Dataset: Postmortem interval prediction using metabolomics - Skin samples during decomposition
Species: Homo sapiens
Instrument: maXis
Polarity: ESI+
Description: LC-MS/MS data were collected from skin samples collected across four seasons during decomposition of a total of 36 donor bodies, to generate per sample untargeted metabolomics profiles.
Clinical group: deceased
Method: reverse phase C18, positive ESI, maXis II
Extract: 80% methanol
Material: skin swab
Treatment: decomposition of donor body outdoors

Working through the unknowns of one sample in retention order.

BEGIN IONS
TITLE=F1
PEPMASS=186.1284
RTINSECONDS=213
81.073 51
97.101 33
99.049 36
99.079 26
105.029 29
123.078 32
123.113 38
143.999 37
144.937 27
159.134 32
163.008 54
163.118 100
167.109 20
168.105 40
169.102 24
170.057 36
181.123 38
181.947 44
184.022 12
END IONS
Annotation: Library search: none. Formula: undetermined. Losses from the precursor: NH3 to 169.102.

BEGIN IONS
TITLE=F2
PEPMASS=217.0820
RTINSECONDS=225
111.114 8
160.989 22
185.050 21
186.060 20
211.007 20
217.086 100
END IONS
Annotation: Ion formula probably C11H14NaO3+. Another ion of the same compound would help confirm this.

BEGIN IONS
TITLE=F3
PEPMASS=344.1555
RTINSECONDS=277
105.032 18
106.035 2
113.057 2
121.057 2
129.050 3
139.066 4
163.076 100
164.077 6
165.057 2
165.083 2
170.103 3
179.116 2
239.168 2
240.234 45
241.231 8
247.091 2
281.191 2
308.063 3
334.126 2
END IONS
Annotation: Ion formula probably C20H23O5+. What was isolated is the M+1 isotope of that ion.

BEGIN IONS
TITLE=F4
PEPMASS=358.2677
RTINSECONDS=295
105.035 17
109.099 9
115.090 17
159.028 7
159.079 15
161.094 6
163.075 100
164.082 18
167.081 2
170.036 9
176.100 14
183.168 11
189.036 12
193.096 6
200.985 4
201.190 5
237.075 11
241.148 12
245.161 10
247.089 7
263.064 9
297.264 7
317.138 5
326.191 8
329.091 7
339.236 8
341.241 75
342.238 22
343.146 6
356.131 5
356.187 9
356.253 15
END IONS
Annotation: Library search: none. Candidate ion formulas, none certain: C18H36N3O4+ (56% of fragment height). The first would be C18H35N3O4 as [M+H]+. Losses from the precursor: NH3 to 341.241.

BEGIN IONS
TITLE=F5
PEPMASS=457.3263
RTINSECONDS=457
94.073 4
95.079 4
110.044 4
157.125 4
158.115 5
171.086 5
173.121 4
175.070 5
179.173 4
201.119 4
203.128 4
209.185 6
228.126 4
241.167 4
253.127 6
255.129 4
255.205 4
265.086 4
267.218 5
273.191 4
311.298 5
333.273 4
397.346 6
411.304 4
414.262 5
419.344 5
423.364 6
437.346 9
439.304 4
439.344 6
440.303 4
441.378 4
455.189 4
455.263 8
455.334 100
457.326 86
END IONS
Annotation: Ion formula probably C27H46NaO4+. Another ion of the same compound would help confirm this.

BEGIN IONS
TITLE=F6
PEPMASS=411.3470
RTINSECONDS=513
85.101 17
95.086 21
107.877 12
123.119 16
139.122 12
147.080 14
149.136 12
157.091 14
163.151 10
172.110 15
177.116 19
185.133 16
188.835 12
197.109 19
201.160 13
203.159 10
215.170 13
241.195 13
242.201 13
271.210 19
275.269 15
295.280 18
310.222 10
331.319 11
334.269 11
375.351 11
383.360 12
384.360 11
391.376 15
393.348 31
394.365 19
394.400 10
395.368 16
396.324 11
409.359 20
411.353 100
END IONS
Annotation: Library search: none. Formula: undetermined. By mass alone: 95.086 C7H11+, 85.101 C6H13+.

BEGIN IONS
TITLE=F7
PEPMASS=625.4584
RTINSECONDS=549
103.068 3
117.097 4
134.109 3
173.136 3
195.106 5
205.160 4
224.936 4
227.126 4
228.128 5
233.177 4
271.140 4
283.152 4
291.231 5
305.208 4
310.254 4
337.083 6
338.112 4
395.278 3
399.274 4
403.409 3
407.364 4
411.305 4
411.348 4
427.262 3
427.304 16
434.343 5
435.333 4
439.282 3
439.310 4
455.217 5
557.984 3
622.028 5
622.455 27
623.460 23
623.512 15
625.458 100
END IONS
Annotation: Ion formula probably C34H66NaO8+. Another ion of the same compound would help confirm this.
